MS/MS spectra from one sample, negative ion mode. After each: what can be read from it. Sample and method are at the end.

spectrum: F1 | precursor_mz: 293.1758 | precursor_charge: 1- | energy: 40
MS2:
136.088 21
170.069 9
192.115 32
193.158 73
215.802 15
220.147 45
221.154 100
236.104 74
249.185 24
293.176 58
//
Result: Neutral losses: CO2 to 249.185. Formula: undetermined. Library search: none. It comes off at 46 s.

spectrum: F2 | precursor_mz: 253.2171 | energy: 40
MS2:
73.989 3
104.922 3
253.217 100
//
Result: Composition C16H29O2-; not identified further. This scan alone may not settle the call. It comes off at 40 s.

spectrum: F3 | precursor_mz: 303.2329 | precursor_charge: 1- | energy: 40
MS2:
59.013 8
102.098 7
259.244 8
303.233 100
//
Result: Ion formula probably C20H31O2-. This scan alone may not settle the call. It comes off at 44 s.

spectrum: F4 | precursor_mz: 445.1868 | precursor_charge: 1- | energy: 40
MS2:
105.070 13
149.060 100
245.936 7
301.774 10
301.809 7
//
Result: Composition C24H29O8-; not identified further. This scan alone may not settle the call. Confidence 0.92. It comes off at 39 s.
Assigned peaks: 149.060 = C9H9O2- | 105.070 = C8H9-

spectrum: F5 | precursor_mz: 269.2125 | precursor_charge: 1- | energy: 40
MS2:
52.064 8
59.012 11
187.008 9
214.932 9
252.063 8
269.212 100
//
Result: Ion formula probably C16H29O3-. This scan alone may not settle the call. It comes off at 44 s.

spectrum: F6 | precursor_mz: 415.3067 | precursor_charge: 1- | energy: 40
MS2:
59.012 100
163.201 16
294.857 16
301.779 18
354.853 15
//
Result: Ion formula probably C23H43O6-. This scan alone may not settle the call. It comes off at 39 s.

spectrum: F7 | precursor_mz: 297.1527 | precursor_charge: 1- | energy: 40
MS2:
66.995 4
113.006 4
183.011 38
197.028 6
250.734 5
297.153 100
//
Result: Likely formula C16H26O3S ([M-H]-, ion C16H25O3S-). Likely class: Benzene and substituted derivatives. This scan alone may not settle the call. Confidence 0.93. It comes off at 39 s.
Assigned peaks: 297.153 = C16H25O3S- precursor | 197.028 = C9H9O3S- | 183.011 = C8H7O3S- | 113.006 = C5H5OS-
Structure candidates for C16H26O3S [M-H]-, most likely first: 4-decan-3-ylbenzenesulfonic acid, CCCCCCCC(CC)c1ccc(S(=O)(=O)O)cc1 0.17 | 4-decan-2-ylbenzenesulfonic acid, CCCCCCCCC(C)c1ccc(S(=O)(=O)O)cc1 0.06 | 4-decylbenzenesulfonic acid, CCCCCCCCCCc1ccc(S(=O)(=O)O)cc1 0.04 | 4-decan-5-ylbenzenesulfonic acid, CCCCCC(CCCC)c1ccc(S(=O)(=O)O)cc1 0.04 | C10-LAS, CCCCCCC(CCC)c1ccc(S(=O)(=O)O)cc1 0.03 | other 0.66

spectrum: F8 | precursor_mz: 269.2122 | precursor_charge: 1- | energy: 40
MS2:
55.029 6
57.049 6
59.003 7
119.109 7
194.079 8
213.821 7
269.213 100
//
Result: Ion formula probably C16H29O3-. This scan alone may not settle the call. It comes off at 40 s.

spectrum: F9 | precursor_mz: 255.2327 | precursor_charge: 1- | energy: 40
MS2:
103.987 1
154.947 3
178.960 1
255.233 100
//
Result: Ion formula probably C16H31O2-. This scan alone may not settle the call. It comes off at 42 s.

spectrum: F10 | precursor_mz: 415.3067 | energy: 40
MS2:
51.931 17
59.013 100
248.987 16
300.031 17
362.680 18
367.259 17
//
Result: Ion formula probably C23H43O6-. This scan alone may not settle the call. It comes off at 43 s.

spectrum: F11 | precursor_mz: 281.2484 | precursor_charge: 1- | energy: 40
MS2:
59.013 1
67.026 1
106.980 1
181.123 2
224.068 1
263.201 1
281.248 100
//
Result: Ion formula probably C18H33O2-. This scan alone may not settle the call. It comes off at 43 s.

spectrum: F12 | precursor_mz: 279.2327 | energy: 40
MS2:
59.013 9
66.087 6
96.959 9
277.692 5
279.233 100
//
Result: Ion formula probably C18H31O2-. This scan alone may not settle the call. It comes off at 42 s.

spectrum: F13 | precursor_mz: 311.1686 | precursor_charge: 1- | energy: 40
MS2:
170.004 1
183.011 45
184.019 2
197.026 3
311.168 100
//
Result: Composition C17H27O3S-; not identified further. This scan alone may not settle the call. It comes off at 47 s.

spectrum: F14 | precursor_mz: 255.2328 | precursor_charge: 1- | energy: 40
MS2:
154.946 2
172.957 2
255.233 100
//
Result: Likely formula C16H32O2 ([M-H]-, ion C16H31O2-). It comes off at 46 s.

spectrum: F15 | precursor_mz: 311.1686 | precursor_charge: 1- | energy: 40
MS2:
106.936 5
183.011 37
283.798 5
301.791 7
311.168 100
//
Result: Likely C11-LAS, CCCCCCC(CCCC)c1ccc(S(=O)(=O)O)cc1 or a close isomer (C17H28O3S, [M-H]-). This scan alone may not settle the call. Confidence 0.75. It comes off at 43 s.
Assigned peaks: 311.168 = C17H27O3S- precursor | 183.011 = C8H7O3S-
Structure candidates for C17H28O3S [M-H]-, most likely first: 4-undecan-3-ylbenzenesulfonic acid, CCCCCCCCC(CC)c1ccc(S(=O)(=O)O)cc1 0.30 | C11-LAS, CCCCCCC(CCCC)c1ccc(S(=O)(=O)O)cc1 0.23 | 4-undecan-4-ylbenzenesulfonic acid, CCCCCCCC(CCC)c1ccc(S(=O)(=O)O)cc1 (in silico) 0.03 | 4-undecan-6-ylbenzenesulfonic acid, CCCCCC(CCCCC)c1ccc(S(=O)(=O)O)cc1 0.03 | other 0.41

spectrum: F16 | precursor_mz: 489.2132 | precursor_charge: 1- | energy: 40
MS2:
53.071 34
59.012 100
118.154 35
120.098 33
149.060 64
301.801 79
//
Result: Ion formula probably C26H33O9-. Much of the strong signal is not assigned to this ion. It comes off at 44 s.

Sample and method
Species: Homo sapiens; Rickettsia parkeri
Mass spectrometer: Thermo Q Exactive HF hybrid Orbitrap
Preparation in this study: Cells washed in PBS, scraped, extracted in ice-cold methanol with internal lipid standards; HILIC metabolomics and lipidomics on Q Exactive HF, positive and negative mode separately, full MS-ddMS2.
Treatment: Rickettsia parkeri infection
Time: 4 days
Strain: A549
Material: A549 cells
Title: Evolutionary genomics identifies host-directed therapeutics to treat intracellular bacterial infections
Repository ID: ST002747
